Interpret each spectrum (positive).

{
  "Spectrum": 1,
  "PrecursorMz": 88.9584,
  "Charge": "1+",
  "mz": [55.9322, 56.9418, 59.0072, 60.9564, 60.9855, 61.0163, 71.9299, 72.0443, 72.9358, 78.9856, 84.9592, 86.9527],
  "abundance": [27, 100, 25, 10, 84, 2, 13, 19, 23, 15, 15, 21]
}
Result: Reads as inorganic or metal-containing ion. tR 667 s.

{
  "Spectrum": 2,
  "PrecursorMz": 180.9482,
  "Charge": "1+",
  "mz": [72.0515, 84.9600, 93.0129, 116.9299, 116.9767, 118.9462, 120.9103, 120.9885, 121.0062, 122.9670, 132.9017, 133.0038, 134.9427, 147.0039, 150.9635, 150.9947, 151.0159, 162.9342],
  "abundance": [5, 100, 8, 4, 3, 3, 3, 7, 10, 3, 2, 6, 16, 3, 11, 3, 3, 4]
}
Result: Reads as inorganic or metal-containing ion. tR 669 s.

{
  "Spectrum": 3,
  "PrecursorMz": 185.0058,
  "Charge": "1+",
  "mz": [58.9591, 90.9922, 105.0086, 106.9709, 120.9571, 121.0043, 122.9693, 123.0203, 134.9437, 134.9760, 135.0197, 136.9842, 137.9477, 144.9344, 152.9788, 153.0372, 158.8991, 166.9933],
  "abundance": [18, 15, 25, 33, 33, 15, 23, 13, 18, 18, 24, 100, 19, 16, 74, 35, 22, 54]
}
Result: Losses from the precursor: CH4O to 152.9788. No formula scored well. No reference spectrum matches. tR 696 s.

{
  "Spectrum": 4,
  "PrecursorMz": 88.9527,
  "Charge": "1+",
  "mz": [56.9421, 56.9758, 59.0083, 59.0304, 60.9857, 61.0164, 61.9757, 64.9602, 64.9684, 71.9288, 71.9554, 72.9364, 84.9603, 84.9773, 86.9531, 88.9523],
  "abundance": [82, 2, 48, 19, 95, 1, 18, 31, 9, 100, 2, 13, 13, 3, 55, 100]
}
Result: Reads as inorganic or metal-containing ion. tR 686 s.

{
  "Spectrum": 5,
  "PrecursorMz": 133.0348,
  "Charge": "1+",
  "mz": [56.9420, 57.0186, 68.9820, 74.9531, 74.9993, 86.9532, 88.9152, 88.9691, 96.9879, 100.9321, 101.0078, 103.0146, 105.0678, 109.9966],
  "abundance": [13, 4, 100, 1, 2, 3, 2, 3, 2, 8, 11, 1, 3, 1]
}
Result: Reads as magnesium adduct ion (MgC3H9O4+). tR 687 s.

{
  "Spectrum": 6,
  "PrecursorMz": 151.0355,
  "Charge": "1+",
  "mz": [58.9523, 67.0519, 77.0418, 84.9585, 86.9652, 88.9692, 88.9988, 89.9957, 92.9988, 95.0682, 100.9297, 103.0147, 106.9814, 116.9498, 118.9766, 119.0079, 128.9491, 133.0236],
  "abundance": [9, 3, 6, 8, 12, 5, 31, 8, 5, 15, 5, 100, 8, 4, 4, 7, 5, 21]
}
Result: Losses from the precursor: H2O to 133.0236. Tentative formulas, best first: C3H7N2O5+ (41% of fragment height). The first would be C3H6N2O5 as [M+H]+. If C3H7N2O5+: fragments: 133.0236 C3H5N2O4+, 119.0079 C2H3N2O4+, 103.0147 C2H3N2O3+. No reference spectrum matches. tR 683 s.

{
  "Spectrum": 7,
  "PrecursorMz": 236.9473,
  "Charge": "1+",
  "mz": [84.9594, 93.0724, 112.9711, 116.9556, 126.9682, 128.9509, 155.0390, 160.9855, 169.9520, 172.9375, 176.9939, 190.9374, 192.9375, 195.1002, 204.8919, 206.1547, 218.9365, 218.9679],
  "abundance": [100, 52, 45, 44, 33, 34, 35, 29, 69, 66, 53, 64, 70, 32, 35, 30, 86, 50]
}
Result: Likely formula C6H2Cl2N2O4 ([M+H]+, ion C6H3Cl2N2O4+). Some main peaks are unassigned, so the spectrum may be mixed. tR 673 s.

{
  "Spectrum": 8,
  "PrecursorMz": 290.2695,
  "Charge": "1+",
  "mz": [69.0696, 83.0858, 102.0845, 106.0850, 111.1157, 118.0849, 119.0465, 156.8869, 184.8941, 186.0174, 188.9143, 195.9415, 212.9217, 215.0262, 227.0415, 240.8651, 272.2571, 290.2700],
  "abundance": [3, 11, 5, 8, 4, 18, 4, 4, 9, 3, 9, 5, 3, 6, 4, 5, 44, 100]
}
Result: Likely formula C16H35NO3 ([M+H]+, ion C16H36NO3+). tR 703 s.

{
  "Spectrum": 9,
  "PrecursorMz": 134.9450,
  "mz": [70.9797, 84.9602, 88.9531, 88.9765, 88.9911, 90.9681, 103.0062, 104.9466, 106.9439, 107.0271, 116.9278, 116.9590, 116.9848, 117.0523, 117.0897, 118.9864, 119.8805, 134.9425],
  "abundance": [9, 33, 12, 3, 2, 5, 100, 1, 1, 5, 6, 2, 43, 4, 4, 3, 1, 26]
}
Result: Reads as inorganic or metal-containing ion. tR 687 s.

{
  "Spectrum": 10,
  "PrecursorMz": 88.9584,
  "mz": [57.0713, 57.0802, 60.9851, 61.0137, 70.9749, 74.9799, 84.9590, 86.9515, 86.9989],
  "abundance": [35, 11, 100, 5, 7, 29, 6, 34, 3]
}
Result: Reads as inorganic or metal-containing ion. tR 698 s.

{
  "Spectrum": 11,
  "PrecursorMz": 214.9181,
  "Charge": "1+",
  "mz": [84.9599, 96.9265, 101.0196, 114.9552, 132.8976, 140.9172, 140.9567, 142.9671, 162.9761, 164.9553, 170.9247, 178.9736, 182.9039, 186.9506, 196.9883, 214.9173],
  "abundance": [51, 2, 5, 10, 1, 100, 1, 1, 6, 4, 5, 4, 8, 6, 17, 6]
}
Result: Reads as inorganic or metal-containing ion. tR 659 s.

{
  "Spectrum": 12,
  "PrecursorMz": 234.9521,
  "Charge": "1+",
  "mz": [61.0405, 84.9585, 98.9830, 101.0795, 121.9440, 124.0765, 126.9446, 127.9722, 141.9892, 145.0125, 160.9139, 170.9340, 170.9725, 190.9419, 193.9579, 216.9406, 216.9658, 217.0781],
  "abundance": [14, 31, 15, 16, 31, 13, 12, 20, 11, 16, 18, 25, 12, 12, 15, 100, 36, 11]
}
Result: Losses from the precursor: H2O to 216.9406. No formula scored well. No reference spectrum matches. tR 690 s.

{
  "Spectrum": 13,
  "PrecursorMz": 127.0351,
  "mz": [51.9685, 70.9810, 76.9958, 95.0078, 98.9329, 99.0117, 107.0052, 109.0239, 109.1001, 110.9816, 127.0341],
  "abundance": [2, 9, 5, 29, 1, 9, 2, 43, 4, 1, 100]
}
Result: Losses from the precursor: H2O to 109.0239, CH4O to 95.0078. No formula scored well. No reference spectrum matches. tR 698 s.

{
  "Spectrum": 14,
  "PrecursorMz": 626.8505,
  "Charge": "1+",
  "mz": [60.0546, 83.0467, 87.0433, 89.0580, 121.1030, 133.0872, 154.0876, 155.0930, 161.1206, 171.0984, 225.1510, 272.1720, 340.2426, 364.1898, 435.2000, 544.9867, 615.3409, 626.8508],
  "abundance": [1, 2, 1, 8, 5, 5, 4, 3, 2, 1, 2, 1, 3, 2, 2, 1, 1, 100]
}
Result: No formula scored well. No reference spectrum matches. tR 703 s.

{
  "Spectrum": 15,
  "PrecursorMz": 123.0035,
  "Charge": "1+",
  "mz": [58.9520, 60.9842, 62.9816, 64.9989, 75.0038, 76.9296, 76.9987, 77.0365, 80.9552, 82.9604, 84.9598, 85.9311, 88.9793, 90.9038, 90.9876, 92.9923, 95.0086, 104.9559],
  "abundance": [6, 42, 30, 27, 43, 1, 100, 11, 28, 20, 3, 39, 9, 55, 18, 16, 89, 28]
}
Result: Losses from the precursor: CO to 95.0086, C3H6 to 80.9552, CH2O2 to 76.9987, C2H4O2 to 62.9816. No formula scored well. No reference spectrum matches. tR 691 s.

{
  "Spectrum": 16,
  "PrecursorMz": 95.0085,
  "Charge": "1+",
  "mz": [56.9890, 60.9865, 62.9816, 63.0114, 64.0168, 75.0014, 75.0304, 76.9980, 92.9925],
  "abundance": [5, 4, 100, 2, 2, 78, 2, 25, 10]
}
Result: Losses from the precursor: H2O to 76.9980, HF to 75.0014, CH4O to 62.9816. No formula scored well. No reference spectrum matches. tR 702 s.

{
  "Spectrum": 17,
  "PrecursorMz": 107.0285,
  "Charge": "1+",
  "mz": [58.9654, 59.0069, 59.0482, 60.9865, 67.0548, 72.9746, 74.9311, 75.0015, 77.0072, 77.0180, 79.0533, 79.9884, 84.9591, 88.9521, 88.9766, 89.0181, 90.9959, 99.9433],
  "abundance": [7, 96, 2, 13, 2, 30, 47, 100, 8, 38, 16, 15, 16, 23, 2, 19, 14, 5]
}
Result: Losses from the precursor: H2O to 89.0181, CH2O to 77.0180, CH4O to 75.0015, C2H6O to 60.9865. No formula scored well. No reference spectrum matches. tR 708 s.

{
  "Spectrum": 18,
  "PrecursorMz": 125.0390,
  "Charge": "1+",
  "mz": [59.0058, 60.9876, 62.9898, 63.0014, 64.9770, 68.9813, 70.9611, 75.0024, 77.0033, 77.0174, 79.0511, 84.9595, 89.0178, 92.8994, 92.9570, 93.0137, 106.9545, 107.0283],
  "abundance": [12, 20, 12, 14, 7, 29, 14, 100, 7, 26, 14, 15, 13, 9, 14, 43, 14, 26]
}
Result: Reads as aluminium adduct ion (AlC2H10O4+). tR 657 s.

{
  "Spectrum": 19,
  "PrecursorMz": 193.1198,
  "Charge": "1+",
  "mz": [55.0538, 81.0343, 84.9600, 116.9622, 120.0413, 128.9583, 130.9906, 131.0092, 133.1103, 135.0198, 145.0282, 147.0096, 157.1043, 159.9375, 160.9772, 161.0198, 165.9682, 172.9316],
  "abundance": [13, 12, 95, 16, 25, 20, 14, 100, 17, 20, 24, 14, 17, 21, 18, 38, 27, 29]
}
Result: No formula scored well. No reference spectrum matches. tR 705 s.

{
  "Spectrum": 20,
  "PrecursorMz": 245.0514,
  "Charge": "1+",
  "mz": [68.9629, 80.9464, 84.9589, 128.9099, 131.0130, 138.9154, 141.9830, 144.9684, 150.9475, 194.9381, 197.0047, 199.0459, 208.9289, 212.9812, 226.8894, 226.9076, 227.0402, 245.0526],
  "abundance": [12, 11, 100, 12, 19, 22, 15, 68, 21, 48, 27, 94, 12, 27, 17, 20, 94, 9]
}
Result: Losses from the precursor: H2O to 227.0402, CH2O2 to 199.0459. No formula scored well. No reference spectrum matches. tR 700 s.

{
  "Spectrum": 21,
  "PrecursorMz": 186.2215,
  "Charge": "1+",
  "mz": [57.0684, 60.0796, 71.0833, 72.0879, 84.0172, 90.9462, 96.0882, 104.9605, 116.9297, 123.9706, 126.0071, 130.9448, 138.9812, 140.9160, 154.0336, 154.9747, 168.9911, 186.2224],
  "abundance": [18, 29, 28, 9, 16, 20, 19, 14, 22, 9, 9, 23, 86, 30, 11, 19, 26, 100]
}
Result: Best ion formula, uncertain: C12H28N+. This scan alone may not settle the call. Some main peaks are unassigned, so the spectrum may be mixed. tR 661 s.

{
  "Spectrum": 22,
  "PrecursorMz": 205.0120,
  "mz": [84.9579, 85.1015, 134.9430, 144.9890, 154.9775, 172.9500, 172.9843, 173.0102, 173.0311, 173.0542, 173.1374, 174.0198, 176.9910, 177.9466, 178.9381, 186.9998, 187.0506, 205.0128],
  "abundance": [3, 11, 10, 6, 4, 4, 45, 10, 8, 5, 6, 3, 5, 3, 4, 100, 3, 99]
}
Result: Losses from the precursor: H2O to 186.9998, CH4O to 172.9843. Tentative formulas, best first: C3H10O8P+ (38% of fragment height). The first would be C3H9O8P as [M+H]+. If C3H10O8P+: fragment formulas: 186.9998 C3H8O7P+, 172.9843 C2H6O7P+, 144.9890 CH6O6P+. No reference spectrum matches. tR 692 s.

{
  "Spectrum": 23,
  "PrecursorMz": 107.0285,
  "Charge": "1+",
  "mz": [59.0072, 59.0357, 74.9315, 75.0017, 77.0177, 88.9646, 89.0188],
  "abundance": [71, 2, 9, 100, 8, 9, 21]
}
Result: Losses from the precursor: H2O to 89.0188, CH4O to 75.0017. No formula scored well. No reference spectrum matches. tR 675 s.

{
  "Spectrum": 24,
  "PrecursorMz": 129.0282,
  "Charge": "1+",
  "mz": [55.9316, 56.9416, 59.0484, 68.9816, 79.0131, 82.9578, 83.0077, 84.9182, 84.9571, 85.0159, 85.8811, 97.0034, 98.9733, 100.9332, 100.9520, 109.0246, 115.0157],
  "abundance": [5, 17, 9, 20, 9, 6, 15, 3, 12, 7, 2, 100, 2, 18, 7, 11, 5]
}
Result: Reads as inorganic or metal-containing ion. This scan alone may not settle the call. tR 669 s.

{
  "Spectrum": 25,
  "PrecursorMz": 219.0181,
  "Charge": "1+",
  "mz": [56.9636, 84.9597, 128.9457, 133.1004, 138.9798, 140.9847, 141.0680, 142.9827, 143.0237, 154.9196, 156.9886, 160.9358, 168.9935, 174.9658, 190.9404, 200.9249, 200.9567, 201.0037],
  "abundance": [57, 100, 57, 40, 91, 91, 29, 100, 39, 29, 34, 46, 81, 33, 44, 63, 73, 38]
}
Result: Losses from the precursor: C6H10O5 to 56.9636. No formula scored well. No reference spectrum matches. tR 676 s.

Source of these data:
MS platform: 6545 Q-TOF LC/MS
Study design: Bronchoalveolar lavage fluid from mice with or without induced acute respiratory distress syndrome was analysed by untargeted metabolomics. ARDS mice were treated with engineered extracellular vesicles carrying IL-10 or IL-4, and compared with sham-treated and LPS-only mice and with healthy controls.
Sample metadata: run type: blank
Dataset: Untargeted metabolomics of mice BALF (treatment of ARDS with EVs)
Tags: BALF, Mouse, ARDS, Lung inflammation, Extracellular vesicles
